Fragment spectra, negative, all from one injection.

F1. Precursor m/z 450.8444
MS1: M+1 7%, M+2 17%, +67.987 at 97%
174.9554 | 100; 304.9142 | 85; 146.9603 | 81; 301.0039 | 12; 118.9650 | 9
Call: Likely inorganic or metal-containing ion. Estimated probability 0.80. It comes off at 11.8 min. CE 40.

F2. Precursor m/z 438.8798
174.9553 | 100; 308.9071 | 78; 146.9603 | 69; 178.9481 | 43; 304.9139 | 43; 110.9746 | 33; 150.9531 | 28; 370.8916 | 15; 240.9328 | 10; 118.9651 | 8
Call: Likely inorganic or metal-containing ion. Estimated probability 0.80. The spectrum may be mixed. It comes off at 11.8 min. CE 40.

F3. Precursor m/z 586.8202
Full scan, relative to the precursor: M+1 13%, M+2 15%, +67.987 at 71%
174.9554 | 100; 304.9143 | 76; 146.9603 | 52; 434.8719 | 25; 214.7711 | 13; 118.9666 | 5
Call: Likely inorganic or metal-containing ion. Estimated probability 0.80. It comes off at 11.8 min. CE 40.

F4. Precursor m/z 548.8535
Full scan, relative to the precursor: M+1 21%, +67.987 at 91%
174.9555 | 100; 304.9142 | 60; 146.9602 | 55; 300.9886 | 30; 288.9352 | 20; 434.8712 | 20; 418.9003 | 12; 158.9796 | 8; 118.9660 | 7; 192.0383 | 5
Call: Likely inorganic or metal-containing ion. Estimated probability 0.80. It comes off at 11.8 min. CE 40.

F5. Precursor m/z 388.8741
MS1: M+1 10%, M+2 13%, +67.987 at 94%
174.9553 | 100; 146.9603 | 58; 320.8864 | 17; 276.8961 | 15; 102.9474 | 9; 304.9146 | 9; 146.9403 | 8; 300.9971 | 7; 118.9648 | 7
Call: Likely inorganic or metal-containing ion. Estimated probability 0.80. It comes off at 11.8 min. CE 40.

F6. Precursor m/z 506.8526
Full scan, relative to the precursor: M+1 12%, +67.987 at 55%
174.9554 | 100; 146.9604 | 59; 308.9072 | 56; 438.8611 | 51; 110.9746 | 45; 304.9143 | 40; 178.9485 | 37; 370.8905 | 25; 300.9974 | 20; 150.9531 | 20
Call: Likely inorganic or metal-containing ion. Estimated probability 0.80. It comes off at 11.8 min. CE 40.

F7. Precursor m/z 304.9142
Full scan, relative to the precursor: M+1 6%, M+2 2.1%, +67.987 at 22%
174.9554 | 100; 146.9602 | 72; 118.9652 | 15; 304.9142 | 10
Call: Likely inorganic or metal-containing ion. Estimated probability 0.80. It comes off at 11.8 min. CE 40.

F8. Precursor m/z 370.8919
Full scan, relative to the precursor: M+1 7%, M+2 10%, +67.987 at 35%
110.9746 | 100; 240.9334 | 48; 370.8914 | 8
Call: Likely inorganic or metal-containing ion. Estimated probability 0.80. It comes off at 11.8 min. CE 40.

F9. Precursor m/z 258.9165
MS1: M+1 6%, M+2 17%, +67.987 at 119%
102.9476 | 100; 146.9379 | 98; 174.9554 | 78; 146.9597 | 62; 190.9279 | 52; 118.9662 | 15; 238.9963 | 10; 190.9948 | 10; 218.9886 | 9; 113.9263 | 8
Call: Likely inorganic or metal-containing ion. Estimated probability 0.80. It comes off at 11.8 min. CE 40.

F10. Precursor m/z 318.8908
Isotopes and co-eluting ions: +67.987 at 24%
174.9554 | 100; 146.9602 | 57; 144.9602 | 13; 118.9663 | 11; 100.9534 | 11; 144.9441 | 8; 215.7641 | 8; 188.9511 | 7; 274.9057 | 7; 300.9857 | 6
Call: Likely inorganic or metal-containing ion. Estimated probability 0.80. It comes off at 11.8 min. CE 40.

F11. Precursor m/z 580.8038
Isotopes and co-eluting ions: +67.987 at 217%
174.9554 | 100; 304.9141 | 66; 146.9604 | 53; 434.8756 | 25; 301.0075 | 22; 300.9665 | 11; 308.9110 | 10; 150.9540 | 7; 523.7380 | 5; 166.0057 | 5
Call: Likely inorganic or metal-containing ion. Estimated probability 0.80. It comes off at 11.8 min. CE 40.

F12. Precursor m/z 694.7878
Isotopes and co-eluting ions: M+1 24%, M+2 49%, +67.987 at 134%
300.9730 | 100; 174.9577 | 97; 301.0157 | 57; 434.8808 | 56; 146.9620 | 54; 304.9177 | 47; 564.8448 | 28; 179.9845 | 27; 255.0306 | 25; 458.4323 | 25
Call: Likely inorganic or metal-containing ion. Estimated probability 0.80. It comes off at 11.8 min. CE 40.

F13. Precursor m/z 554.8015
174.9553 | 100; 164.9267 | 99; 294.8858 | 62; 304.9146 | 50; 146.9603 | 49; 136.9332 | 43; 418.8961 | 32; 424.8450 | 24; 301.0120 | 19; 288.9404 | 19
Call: Likely inorganic or metal-containing ion. Estimated probability 0.80. The spectrum may be mixed. It comes off at 11.8 min. CE 40.

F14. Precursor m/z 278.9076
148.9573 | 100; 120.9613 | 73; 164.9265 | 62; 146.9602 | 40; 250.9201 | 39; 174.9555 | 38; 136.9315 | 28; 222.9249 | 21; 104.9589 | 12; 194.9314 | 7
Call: Likely inorganic or metal-containing ion. Estimated probability 0.80. The spectrum may be mixed. It comes off at 11.8 min. CE 40.

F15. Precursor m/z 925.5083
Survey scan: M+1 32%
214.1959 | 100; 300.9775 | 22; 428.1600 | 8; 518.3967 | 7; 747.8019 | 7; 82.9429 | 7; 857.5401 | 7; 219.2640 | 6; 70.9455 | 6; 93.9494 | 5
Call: Tentative composition C46H79NaO15P-. This ion alone may not settle the call. It comes off at 11.8 min. CE 40.

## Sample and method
Source: Triticum aestivum
Instrument: Thermo Q Exactive HF-X Orbitrap
Run details: method: negative polarity, C18; material: grain; strain: Zhengmai 7698; extract: 80% methanol; sample source: wheat grains; chromatography: Reversed phase; Thermo Hypersil GOLD C18 (100 x 2.1mm, 1.9um)
Dataset: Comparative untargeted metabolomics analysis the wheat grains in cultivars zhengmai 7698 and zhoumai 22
